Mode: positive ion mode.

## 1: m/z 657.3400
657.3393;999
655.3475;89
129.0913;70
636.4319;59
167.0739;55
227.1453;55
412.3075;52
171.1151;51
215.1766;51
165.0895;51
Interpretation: Best ion formula, uncertain: C35H54KO9+. Another ion of the same compound would help confirm this. tR 482 s.

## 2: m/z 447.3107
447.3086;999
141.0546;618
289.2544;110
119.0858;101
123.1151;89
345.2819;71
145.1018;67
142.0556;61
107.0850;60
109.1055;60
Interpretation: Best ion formula, uncertain: C27H43O5+. tR 489 s.
Annotated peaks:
- m/z 107.0850 C8H11+
- m/z 119.0858 C9H11+
- m/z 141.0546 C7H9O3+
- m/z 145.1018 C11H13+
- m/z 289.2544 C20H33O+
- m/z 447.3086 C27H43O5+ (precursor)

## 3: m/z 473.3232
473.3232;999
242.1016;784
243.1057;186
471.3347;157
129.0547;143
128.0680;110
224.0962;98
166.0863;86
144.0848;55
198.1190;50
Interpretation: Ion formula C24H50KO6+; adduct and structure open. Another ion of the same compound would help confirm this. tR 469 s.

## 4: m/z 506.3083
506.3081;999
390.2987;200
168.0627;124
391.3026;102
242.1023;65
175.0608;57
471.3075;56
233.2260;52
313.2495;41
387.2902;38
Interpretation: Not annotated. tR 483 s.

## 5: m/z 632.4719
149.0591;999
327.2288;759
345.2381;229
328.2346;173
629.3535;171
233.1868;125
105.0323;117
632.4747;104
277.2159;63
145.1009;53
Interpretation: Best ion formula, uncertain: C40H64NaO4+. What was isolated is the M+1 isotope of that ion. tR 486 s.

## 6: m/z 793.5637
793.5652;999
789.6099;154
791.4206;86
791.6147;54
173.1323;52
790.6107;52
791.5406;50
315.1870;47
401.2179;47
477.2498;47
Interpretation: Best ion formula, uncertain: C40H82NaO13+. Another ion of the same compound would help confirm this. tR 493 s.

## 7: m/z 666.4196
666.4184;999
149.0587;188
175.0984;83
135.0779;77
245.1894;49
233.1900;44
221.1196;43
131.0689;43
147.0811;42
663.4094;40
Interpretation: No annotation. tR 480 s.

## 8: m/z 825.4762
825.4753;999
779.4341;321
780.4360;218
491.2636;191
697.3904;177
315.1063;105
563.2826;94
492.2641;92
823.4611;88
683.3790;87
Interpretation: Neutral losses: C2H6O to 779.4341. tR 497 s.

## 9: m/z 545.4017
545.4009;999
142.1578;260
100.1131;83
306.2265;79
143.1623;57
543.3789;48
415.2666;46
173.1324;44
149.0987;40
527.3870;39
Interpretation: Best ion formula, uncertain: C28H58NaO8+. Another ion of the same compound would help confirm this. tR 462 s.

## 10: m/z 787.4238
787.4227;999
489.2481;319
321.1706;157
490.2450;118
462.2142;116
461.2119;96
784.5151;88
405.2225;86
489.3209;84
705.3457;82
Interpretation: Best ion formula, uncertain: C41H64NaO13+. tR 473 s.
Annotated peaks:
- m/z 321.1706 C18H25O5+
- m/z 461.2119 C23H34NaO8+
- m/z 787.4227 C41H64NaO13+ (precursor)

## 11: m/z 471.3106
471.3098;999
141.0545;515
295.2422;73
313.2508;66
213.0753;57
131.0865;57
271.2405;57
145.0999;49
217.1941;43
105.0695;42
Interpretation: Best ion formula, uncertain: C29H43O5+. Another ion of the same compound would help confirm this. tR 488 s.
Annotated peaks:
- m/z 105.0695 C8H9+
- m/z 131.0865 C10H11+
- m/z 141.0545 C7H9O3+
- m/z 213.0753 C10H13O5+
- m/z 217.1941 C16H25+
- m/z 271.2405 C20H31+
- m/z 295.2422 C22H31+
- m/z 313.2508 C22H33O+
- m/z 471.3098 C29H43O5+ (precursor)

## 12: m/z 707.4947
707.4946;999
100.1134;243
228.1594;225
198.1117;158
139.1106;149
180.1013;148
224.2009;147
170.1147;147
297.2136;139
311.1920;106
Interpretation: Ion C38H67N4O8+, likely [M+H]+ of C38H66N4O8; structure open. Likely class: Peptidomimetics. This scan alone may not settle the call. tR 463 s.
Annotated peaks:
- m/z 180.1013 C10H14NO2+
- m/z 198.1117 C10H16NO3+
- m/z 224.2009 C14H26NO+
- m/z 228.1594 C12H22NO3+
- m/z 297.2136 C11H29N4O5+
- m/z 311.1920 C11H27N4O6+
- m/z 707.4946 C38H67N4O8+ (precursor)

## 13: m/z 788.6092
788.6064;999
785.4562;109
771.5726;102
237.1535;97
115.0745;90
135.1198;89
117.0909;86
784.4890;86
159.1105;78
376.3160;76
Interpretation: Best ion formula, uncertain: C40H86NO13+. This scan alone may not settle the call. tR 493 s.

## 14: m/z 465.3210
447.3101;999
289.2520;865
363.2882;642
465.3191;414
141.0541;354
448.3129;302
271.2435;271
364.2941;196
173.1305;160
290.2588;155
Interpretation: Ion C27H45O6+, likely [M+H]+ of C27H44O6; structure open. tR 489 s.
Annotated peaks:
- m/z 141.0541 C7H9O3+
- m/z 271.2435 C20H31+
- m/z 289.2520 C20H33O+
- m/z 290.2588 C20H34O+•
- m/z 363.2882 C23H39O3+
- m/z 447.3101 C27H43O5+
- m/z 465.3191 C27H45O6+ (precursor)

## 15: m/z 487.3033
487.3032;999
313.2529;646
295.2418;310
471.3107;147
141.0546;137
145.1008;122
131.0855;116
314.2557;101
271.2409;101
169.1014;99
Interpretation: Best ion formula, uncertain: C27H44NaO6+. This scan alone may not settle the call. tR 488 s.
Annotated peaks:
- m/z 131.0855 C10H11+
- m/z 141.0546 C7H9O3+
- m/z 145.1008 C11H13+
- m/z 169.1014 C13H13+
- m/z 295.2418 C22H31+
- m/z 313.2529 C22H33O+
- m/z 487.3032 C27H44NaO6+ (precursor)

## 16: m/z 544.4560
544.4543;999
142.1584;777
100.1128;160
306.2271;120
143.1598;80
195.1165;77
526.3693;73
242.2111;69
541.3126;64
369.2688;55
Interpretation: Formula candidates: C31H62NO6+ (score 0.56, explains 66%). Assuming C31H62NO6+: fragments: 306.2271 C15H32NO5+, 242.2111 C14H28NO2+, 195.1165 C15H15+. tR 456 s.

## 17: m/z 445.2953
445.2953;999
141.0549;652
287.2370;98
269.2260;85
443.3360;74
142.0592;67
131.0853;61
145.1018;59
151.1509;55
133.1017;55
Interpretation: Best ion formula, uncertain: C27H41O5+. tR 463 s.
Annotated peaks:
- m/z 131.0853 C10H11+
- m/z 133.1017 C10H13+
- m/z 141.0549 C7H9O3+
- m/z 145.1018 C11H13+
- m/z 269.2260 C20H29+
- m/z 287.2370 C20H31O+
- m/z 445.2953 C27H41O5+ (precursor)

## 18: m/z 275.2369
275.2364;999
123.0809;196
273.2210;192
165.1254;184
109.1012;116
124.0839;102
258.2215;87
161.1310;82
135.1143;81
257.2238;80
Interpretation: Ion C19H31O+, likely [M+H]+ of C19H30O; structure open. tR 494 s.

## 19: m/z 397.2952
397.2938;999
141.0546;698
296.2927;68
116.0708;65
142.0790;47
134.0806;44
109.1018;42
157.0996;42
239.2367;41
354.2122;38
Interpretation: Best ion formula, uncertain: C23H41O5+. This scan alone may not settle the call. tR 490 s.
Annotated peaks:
- m/z 109.1018 C8H13+
- m/z 141.0546 C7H9O3+
- m/z 239.2367 C16H31O+
- m/z 397.2938 C23H41O5+ (precursor)

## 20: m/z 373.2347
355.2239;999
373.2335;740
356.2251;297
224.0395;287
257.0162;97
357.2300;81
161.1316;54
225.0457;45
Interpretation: Best ion formula, uncertain: C21H34NaO4+. tR 457 s.
Annotated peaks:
- m/z 161.1316 C12H17+
- m/z 355.2239 C21H32NaO3+
- m/z 373.2335 C21H34NaO4+ (precursor)

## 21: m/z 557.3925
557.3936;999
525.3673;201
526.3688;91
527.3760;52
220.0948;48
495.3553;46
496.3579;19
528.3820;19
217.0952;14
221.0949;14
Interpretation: Ion C31H54N2NaO5+, likely [M+Na]+ of C31H54N2O5; structure open. tR 483 s.
Annotated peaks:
- m/z 217.0952 C10H14N2NaO2+
- m/z 220.0948 C10H15NNaO3+
- m/z 525.3673 C30H50N2NaO4+
- m/z 557.3936 C31H54N2NaO5+ (precursor)
Possible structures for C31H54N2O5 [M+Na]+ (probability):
- CCCCCCCCCC(C)=CC(CC=CCCC(=O)N(C)C(COC)C(=O)N1CCCC1C(C)=O)OC, p=0.28
- none of these, p=0.72

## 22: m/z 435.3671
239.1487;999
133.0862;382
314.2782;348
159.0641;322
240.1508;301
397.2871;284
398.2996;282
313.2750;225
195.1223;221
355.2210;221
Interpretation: Best ion formula, uncertain: C24H51O6+. tR 488 s.

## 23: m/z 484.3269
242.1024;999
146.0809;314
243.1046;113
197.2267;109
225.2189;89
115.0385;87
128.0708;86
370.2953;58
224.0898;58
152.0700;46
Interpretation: Best ion formula, uncertain: C26H46NO7+. tR 484 s.
Annotated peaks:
- m/z 115.0385 C5H7O3+
- m/z 128.0708 C6H10NO2+
- m/z 146.0809 C6H12NO3+
- m/z 152.0700 C8H10NO2+
- m/z 197.2267 C14H29+
- m/z 242.1024 C11H16NO5+
- m/z 370.2953 C21H40NO4+

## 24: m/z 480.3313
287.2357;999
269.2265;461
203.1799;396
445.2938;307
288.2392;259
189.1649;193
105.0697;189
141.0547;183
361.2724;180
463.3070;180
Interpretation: Best ion formula, uncertain: C27H46NO6+. tR 464 s.
Annotated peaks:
- m/z 105.0697 C8H9+
- m/z 141.0547 C7H9O3+
- m/z 189.1649 C14H21+
- m/z 203.1799 C15H23+
- m/z 269.2265 C20H29+
- m/z 287.2357 C20H31O+
- m/z 361.2724 C23H37O3+
- m/z 445.2938 C27H41O5+
- m/z 463.3070 C27H43O6+

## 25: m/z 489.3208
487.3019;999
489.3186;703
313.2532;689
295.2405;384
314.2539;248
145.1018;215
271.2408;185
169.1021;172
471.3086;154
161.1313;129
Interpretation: Best ion formula, uncertain: C29H45O6+. tR 493 s.
Annotated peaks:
- m/z 145.1018 C11H13+
- m/z 161.1313 C12H17+
- m/z 169.1021 C13H13+
- m/z 271.2408 C20H31+
- m/z 295.2405 C22H31+
- m/z 313.2532 C22H33O+
- m/z 471.3086 C29H43O5+
- m/z 489.3186 C29H45O6+ (precursor)

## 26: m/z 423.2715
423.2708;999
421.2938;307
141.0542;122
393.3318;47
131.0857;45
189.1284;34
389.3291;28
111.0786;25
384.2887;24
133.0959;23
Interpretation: Low-mass fragments fit 131.0857 C10H11+. tR 468 s.

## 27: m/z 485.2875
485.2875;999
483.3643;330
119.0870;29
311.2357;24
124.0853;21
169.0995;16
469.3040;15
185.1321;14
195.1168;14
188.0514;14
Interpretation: Ion formula C27H42NaO6+; adduct and structure open. Another ion of the same compound would help confirm this. tR 466 s.

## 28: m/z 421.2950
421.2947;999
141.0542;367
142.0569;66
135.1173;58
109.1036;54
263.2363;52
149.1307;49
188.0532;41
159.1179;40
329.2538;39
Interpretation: Low-mass fragments fit 135.1173 C10H15+. tR 468 s.

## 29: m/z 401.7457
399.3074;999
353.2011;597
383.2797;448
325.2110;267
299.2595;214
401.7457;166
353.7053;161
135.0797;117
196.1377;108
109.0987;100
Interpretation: Unassigned. tR 461 s.

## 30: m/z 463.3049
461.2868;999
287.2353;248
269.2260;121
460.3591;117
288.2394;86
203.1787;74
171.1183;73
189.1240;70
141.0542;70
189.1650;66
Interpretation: Ion formula C27H43O6+; adduct and structure open. This scan alone may not settle the call. tR 468 s.

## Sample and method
Organism: Cyanobacteria
MS platform: maXis
Dataset: Cyanobacteria Plate 32 33 34
Tags: cyanobacterial extracts
